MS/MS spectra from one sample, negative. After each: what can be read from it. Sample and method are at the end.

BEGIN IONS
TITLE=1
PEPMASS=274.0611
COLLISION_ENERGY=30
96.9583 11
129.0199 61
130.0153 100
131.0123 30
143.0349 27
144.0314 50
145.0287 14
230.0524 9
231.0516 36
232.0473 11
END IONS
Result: No confident formula. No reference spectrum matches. Eluted at 17.4 min.

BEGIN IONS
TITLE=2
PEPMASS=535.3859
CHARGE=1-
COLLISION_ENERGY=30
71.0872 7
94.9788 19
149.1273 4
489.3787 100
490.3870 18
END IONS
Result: Ranked ion formulas (unconfirmed): C29H51N4O5- (49% of fragment height). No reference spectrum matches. Eluted at 17.4 min.

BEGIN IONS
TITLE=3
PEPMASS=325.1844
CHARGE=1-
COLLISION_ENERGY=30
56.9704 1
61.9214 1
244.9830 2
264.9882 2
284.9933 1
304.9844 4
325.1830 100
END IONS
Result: Ion formula probably C18H29O3S-. Eluted at 17.4 min.

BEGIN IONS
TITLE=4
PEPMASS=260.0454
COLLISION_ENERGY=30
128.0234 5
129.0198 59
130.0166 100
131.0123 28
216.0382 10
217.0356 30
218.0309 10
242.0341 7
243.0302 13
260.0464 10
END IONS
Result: No confident formula. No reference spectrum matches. Eluted at 17.5 min.

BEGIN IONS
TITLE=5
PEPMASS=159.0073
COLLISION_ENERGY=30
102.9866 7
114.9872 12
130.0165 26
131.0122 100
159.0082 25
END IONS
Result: C9H3O3-; most likely C9H4O3 as [M-H]-. No structure assigned. Eluted at 17.6 min.

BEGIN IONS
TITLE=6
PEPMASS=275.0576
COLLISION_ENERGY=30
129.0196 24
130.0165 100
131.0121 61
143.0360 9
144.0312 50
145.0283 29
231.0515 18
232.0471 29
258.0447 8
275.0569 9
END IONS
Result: Reads as nickel adduct ion (NiC12H15N3O-). Eluted at 17.5 min.

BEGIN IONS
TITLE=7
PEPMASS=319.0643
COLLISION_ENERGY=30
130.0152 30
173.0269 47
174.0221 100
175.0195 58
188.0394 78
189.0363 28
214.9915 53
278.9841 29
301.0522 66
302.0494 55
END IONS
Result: Neutral losses: H2O to 301.0522. No confident formula. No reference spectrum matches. Eluted at 17.7 min.

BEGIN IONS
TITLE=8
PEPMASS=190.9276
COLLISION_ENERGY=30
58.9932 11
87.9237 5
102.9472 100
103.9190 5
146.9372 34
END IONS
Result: Likely inorganic or metal-containing ion. Eluted at 17.3 min.

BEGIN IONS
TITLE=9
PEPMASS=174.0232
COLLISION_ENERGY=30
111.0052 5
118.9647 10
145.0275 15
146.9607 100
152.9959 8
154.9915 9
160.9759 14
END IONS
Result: Likely inorganic or metal-containing ion. Eluted at 17.5 min.

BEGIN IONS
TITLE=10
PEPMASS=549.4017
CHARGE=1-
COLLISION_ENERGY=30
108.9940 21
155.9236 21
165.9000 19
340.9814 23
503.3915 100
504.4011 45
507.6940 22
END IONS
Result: Neutral losses: CH2O2 to 503.3915. Ranked ion formulas (unconfirmed): C29H57O9- (42% of fragment height). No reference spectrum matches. Eluted at 17.7 min.

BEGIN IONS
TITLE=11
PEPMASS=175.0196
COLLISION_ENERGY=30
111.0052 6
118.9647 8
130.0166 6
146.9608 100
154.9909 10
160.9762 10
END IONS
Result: Likely inorganic or metal-containing ion. Eluted at 17.6 min.

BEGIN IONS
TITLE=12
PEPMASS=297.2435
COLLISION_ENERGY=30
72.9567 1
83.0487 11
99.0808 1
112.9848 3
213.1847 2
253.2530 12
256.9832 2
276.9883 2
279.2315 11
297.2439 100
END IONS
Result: Neutral losses: H2O to 279.2315. No confident formula. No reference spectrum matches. Eluted at 17.5 min.

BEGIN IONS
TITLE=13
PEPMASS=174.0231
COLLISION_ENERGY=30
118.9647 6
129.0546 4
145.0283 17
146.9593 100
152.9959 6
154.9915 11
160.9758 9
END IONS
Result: Likely inorganic or metal-containing ion. Eluted at 17.6 min.

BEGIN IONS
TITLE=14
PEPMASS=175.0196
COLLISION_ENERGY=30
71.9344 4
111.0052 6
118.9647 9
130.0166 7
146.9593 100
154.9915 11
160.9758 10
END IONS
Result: Likely inorganic or metal-containing ion. Eluted at 17.5 min.

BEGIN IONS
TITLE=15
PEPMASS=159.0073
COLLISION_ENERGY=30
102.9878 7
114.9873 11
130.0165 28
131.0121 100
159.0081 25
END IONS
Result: C9H3O3-; most likely C9H4O3 as [M-H]-. No structure assigned. Eluted at 17.4 min.

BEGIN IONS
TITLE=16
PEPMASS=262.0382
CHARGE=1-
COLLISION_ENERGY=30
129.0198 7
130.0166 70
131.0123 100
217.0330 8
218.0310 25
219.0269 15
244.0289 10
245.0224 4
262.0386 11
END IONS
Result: Likely metal adduct ion. Eluted at 17.5 min.

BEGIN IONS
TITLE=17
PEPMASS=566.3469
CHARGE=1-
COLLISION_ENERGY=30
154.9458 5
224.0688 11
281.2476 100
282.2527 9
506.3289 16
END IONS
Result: The ion is C27H53NO9P-. Eluted at 17.7 min.

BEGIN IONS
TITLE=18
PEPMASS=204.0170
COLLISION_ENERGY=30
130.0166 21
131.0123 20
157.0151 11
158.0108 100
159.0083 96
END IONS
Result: Neutral losses: CH2O2 to 158.0108, C2H2O3 to 130.0166. No confident formula. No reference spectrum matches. Eluted at 17.4 min.

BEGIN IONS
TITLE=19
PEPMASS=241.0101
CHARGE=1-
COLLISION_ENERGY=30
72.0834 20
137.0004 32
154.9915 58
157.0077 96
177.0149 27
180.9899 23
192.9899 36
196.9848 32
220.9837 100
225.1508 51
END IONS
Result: Ion formula probably C6H4F7O2-. This scan alone may not settle the call. Eluted at 17.5 min.

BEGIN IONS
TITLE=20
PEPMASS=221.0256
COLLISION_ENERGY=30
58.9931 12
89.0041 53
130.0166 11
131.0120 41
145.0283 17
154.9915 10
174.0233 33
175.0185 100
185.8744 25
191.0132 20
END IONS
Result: Neutral losses: CH2O to 191.0132, CH2O2 to 175.0185. No confident formula. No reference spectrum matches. Eluted at 17.4 min.

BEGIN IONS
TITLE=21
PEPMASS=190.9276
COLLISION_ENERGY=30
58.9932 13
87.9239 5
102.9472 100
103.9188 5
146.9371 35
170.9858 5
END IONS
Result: Likely inorganic or metal-containing ion. Eluted at 17.7 min.

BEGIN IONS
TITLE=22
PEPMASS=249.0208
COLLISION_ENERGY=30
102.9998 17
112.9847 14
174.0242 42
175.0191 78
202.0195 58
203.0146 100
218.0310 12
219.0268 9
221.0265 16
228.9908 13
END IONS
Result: Neutral losses: CH2O2 to 203.0146, C2H2O3 to 175.0191. No confident formula. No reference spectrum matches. Eluted at 17.5 min.

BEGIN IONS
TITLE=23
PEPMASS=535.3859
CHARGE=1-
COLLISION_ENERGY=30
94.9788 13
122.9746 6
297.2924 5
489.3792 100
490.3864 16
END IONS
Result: Ranked ion formulas (unconfirmed): C29H51N4O5- (48% of fragment height). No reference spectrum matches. Eluted at 17.6 min.

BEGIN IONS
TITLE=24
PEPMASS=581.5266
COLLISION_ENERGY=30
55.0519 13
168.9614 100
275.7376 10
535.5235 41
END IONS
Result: Ion formula probably C35H69N2O4-. Much of the strong signal is not assigned to this ion. Eluted at 17.7 min.

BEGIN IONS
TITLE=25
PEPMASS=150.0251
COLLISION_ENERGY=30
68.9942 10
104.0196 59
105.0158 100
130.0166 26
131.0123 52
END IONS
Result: Neutral losses: HF to 130.0166, CH2O2 to 104.0196. No confident formula. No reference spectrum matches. Eluted at 17.6 min.

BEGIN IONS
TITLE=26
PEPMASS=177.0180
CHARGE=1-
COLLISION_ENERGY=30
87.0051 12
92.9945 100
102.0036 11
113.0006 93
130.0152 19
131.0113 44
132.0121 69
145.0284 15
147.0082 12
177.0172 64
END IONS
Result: Neutral losses: CH2O2 to 131.0113, CH2O2 + H2O to 113.0006. No confident formula. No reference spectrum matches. Eluted at 17.4 min.

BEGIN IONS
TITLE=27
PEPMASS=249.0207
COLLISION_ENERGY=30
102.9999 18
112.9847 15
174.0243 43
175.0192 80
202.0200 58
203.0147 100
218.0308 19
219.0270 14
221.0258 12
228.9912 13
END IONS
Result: Neutral losses: CH2O2 to 203.0147, C2H2O3 to 175.0192. No confident formula. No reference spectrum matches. Eluted at 17.3 min.

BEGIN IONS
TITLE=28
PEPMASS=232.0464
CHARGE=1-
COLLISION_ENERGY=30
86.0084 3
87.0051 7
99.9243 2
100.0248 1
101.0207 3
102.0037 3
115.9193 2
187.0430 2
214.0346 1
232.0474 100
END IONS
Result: Neutral losses: H2O to 214.0346. No confident formula. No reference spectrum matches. Eluted at 17.3 min.

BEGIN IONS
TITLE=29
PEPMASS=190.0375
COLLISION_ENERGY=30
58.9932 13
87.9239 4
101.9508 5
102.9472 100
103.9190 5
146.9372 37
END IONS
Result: Likely inorganic or metal-containing ion. Eluted at 17.5 min.

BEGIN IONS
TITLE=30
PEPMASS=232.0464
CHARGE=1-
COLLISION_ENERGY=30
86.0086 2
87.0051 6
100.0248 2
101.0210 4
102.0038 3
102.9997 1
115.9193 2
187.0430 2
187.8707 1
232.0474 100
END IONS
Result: No confident formula. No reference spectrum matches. Eluted at 17.5 min.

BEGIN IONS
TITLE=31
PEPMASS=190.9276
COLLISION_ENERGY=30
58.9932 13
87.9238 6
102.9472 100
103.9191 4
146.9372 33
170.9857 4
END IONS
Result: Likely inorganic or metal-containing ion. Eluted at 17.5 min.

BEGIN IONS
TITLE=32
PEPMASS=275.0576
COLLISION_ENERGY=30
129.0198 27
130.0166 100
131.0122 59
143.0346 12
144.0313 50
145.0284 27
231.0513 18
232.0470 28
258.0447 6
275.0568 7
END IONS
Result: Reads as nickel adduct ion (NiC12H15N3O-). Eluted at 17.4 min.

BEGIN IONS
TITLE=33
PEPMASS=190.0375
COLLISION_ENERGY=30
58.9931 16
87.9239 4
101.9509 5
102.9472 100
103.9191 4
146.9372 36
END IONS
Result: Likely inorganic or metal-containing ion. Eluted at 17.4 min.

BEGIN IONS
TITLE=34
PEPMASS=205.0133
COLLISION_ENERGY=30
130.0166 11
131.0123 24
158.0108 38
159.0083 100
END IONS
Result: Ion formula probably C10H5O5-. This ion alone may not settle the call. Eluted at 17.4 min.

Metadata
Sample origin: Homo sapiens
Mass spectrometer: Agilent 6545 QTOF
Preparation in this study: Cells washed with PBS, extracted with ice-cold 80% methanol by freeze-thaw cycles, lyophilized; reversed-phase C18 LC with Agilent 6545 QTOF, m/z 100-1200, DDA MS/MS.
Extract: 80% methanol
Genotype: KDM2B knockdown (shKDM2B)
Material: breast cancer cells
Strain: MDA-MB-231
Sample: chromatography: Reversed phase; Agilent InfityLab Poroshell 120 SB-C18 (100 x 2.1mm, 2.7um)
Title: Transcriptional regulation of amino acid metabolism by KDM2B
